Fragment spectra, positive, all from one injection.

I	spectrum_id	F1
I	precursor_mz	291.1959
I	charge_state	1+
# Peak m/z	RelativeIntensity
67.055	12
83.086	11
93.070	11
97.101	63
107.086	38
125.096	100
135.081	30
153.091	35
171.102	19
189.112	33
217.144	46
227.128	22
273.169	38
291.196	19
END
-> Best ion formula, uncertain: C18H27O3+. Another ion of the same compound would help confirm this. (p = 0.89). Retention 3.7 min.

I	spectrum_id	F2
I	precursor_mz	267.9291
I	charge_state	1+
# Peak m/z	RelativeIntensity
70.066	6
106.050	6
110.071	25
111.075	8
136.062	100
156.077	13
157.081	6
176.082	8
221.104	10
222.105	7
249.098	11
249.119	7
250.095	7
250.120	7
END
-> Unassigned. Retention 0.2 min.

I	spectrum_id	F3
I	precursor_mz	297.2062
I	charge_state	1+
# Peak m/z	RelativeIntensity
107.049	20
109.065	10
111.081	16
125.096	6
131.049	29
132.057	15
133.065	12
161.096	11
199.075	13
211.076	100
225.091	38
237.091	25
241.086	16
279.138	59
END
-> Best ion formula, uncertain: C17H29O4+. A better scan would help confirm this. Some main peaks are unassigned, so the spectrum may be mixed. Retention 3.2 min.

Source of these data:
Species: Homo sapiens
Acquired on: Q Exactive
Material: skin swab
Dataset: Pharm vs Control Skin study
